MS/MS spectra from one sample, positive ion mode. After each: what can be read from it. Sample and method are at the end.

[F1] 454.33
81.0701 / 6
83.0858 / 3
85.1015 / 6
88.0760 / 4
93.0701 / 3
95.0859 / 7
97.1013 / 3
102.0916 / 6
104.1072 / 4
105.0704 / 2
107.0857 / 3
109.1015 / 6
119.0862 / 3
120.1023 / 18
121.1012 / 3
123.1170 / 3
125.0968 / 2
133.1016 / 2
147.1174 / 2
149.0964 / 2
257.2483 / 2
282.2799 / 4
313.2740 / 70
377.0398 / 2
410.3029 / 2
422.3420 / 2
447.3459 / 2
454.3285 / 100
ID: Fragments with one fitting formula: 120.1023 C5H14NO2+, 109.1015 C8H13+, 102.0916 C5H12NO+, 95.0859 C7H11+, 81.0701 C6H9+. RT 598 s.

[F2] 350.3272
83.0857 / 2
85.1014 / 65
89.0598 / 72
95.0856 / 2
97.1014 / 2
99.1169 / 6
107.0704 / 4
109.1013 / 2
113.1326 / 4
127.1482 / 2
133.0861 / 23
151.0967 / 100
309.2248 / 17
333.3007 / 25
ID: Fragments with one fitting formula: 151.0967 C6H15O4+, 133.0861 C6H13O3+, 99.1169 C7H15+, 89.0598 C4H9O2+, 85.1014 C6H13+. Commonly read as 133.0861 (polyethylene glycol unit), 89.0598 (polyethylene glycol unit), though other structures fit. RT 650 s.

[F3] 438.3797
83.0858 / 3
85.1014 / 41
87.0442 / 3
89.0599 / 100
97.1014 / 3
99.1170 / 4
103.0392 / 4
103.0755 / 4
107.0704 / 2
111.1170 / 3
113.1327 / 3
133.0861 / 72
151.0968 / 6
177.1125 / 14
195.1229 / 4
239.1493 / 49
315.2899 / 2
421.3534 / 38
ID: Fragments with one fitting formula: 151.0968 C6H15O4+, 133.0861 C6H13O3+, 89.0599 C4H9O2+, 85.1014 C6H13+. Commonly read as 133.0861 (polyethylene glycol unit), 89.0599 (polyethylene glycol unit), though other structures fit. RT 650 s.

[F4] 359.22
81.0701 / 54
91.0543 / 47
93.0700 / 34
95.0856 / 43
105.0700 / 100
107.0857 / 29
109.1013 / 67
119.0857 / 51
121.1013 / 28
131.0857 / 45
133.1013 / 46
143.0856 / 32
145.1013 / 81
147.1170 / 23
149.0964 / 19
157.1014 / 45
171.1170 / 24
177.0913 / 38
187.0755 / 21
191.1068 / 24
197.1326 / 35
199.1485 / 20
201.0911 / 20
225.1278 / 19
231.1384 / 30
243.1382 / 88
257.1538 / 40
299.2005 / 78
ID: Fragments with one fitting formula: 145.1013 C11H13+, 119.0857 C9H11+, 109.1013 C8H13+, 105.0700 C8H9+, 81.0701 C6H9+. RT 631 s.

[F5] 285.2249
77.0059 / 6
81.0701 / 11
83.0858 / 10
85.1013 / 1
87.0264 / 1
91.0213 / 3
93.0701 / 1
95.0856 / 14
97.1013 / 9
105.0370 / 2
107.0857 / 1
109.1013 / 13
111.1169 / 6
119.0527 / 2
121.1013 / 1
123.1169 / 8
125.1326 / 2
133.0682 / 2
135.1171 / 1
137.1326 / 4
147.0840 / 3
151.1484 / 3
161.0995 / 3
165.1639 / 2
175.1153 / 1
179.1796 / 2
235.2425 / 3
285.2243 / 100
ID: Fragments with one fitting formula: 109.1013 C8H13+, 97.1013 C7H13+, 95.0856 C7H11+, 83.0858 C6H11+, 81.0701 C6H9+. RT 647 s.

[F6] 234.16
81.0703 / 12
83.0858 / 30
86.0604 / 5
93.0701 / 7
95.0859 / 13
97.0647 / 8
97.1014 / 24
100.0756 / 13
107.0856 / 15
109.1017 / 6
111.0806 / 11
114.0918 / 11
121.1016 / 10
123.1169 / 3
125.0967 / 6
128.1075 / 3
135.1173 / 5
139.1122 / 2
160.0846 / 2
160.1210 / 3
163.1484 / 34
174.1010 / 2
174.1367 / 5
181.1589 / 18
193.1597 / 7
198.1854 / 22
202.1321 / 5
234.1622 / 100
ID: Fragments with one fitting formula: 163.1484 C12H19+, 107.0856 C8H11+, 100.0756 C5H10NO+, 97.1014 C7H13+, 83.0858 C6H11+. RT 588 s.

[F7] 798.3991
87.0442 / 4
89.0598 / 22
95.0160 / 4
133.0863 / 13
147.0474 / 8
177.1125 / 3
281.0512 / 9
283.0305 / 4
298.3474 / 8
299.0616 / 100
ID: Reads as siloxane background ion. (p = 0.95). RT 650 s.

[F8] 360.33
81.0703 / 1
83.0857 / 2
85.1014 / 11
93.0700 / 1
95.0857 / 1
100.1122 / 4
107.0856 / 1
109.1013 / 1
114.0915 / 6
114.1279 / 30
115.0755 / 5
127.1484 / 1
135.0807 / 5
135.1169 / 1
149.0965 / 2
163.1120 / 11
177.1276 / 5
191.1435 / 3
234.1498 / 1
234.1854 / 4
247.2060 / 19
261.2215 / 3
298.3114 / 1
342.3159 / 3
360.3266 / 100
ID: Fragments with one fitting formula: 135.0807 C9H11O+, 115.0755 C6H11O2+, 114.1279 C7H16N+, 114.0915 C6H12NO+, 85.1014 C6H13+. RT 595 s.

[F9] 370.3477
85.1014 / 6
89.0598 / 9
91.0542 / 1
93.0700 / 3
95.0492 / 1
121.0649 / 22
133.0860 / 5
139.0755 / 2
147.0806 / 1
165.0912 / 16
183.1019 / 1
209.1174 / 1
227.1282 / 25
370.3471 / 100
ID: Fragments with one fitting formula: 165.0912 C10H13O2+, 133.0860 C6H13O3+, 121.0649 C8H9O+, 89.0598 C4H9O2+, 85.1014 C6H13+. Commonly read as 133.0860 (polyethylene glycol unit), 89.0598 (polyethylene glycol unit), though other structures fit. RT 642 s.

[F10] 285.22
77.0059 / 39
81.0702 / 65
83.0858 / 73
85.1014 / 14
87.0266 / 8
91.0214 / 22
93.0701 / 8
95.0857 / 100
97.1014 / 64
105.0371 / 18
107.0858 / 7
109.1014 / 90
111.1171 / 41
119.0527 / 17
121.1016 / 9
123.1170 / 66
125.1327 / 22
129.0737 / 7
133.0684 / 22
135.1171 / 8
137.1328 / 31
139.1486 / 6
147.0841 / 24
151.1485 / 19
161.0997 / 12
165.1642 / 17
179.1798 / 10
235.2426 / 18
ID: Fragments with one fitting formula: 123.1170 C9H15+, 109.1014 C8H13+, 95.0857 C7H11+, 83.0858 C6H11+, 81.0702 C6H9+. RT 641 s.

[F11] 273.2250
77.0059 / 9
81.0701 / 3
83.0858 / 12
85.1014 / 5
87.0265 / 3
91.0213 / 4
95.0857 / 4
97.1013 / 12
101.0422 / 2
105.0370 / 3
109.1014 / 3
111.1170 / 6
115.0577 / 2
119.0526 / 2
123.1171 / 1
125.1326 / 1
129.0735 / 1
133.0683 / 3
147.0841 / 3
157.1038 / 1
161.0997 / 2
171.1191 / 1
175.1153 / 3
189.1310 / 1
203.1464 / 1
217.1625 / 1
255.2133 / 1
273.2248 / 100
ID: Fragments with one fitting formula: 125.1326 C9H17+, 111.1170 C8H15+, 97.1013 C7H13+, 85.1014 C6H13+, 83.0858 C6H11+. RT 645 s.

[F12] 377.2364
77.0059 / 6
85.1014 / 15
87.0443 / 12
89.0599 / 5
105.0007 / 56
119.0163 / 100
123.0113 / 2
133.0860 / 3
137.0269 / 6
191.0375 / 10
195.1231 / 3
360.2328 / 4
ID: Fragments with one fitting formula: 87.0443 C4H7O2+, 85.1014 C6H13+. RT 647 s.

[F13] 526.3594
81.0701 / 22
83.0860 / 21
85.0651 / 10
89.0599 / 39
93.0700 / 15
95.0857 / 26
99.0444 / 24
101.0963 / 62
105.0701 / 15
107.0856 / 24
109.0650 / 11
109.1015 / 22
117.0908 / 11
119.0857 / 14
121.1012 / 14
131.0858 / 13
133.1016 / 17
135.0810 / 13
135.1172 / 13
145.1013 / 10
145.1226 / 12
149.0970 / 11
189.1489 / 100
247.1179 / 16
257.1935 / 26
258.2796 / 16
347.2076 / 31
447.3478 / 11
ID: Fragments with one fitting formula: 107.0856 C8H11+, 101.0963 C6H13O+, 99.0444 C5H7O2+, 95.0857 C7H11+, 89.0599 C4H9O2+. Commonly read as 89.0599 (polyethylene glycol unit), though other structures fit. RT 607 s.

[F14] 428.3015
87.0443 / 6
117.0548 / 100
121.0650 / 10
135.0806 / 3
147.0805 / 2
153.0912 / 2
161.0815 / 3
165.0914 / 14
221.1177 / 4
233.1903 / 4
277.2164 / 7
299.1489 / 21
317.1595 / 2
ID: Fragments with one fitting formula: 165.0914 C10H13O2+, 121.0650 C8H9O+, 117.0548 C5H9O3+, 87.0443 C4H7O2+. RT 646 s.

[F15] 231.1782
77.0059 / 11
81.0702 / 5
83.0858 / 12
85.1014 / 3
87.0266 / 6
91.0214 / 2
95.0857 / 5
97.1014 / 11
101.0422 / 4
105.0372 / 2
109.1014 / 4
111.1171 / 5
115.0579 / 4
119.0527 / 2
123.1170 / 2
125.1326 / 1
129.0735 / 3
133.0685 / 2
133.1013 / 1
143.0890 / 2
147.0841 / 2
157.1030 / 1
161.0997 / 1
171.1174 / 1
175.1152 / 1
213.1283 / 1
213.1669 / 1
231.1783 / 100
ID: Fragments with one fitting formula: 125.1326 C9H17+, 111.1171 C8H15+, 97.1014 C7H13+, 85.1014 C6H13+, 83.0858 C6H11+. RT 595 s.

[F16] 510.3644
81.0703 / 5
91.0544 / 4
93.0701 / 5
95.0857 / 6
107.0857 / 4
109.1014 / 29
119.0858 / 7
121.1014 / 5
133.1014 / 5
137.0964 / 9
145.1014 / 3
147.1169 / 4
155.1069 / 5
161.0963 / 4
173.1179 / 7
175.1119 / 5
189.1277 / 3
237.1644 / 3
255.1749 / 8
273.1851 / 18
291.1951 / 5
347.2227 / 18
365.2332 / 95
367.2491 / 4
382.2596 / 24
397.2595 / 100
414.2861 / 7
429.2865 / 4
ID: Fragments with one fitting formula: 173.1179 C9H17O3+, 137.0964 C9H13O+, 119.0858 C9H11+, 109.1014 C8H13+, 95.0857 C7H11+. RT 618 s.

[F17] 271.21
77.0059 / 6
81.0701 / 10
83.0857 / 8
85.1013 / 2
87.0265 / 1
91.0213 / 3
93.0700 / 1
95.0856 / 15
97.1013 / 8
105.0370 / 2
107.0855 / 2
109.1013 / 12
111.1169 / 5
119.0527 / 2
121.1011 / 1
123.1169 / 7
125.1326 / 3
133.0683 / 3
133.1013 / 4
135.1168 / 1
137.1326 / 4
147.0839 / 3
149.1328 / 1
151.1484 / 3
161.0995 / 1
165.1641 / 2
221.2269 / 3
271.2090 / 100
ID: Fragments with one fitting formula: 109.1013 C8H13+, 97.1013 C7H13+, 95.0856 C7H11+, 83.0857 C6H11+, 81.0701 C6H9+. RT 629 s.

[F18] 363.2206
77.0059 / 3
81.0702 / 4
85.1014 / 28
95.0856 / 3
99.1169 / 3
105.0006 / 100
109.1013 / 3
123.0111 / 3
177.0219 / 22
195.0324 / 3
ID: Fragments with one fitting formula: 85.1014 C6H13+. RT 627 s.

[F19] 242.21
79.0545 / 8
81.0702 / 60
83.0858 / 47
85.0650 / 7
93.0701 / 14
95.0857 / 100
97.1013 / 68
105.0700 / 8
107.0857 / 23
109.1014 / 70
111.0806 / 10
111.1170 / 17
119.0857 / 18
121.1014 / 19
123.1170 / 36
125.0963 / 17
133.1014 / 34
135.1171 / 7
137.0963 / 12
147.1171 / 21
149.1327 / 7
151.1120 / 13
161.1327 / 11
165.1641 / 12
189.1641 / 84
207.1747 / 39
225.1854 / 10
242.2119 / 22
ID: Fragments with one fitting formula: 109.1014 C8H13+, 97.1013 C7H13+, 95.0857 C7H11+, 83.0858 C6H11+, 81.0702 C6H9+. RT 587 s.

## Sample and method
Source given for the study: environmental samples
MS platform: Q Exactive
Extract: solid-phase extraction (PPL)
Material: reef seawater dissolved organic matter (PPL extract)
Setting: coral reef, Moorea
Dataset: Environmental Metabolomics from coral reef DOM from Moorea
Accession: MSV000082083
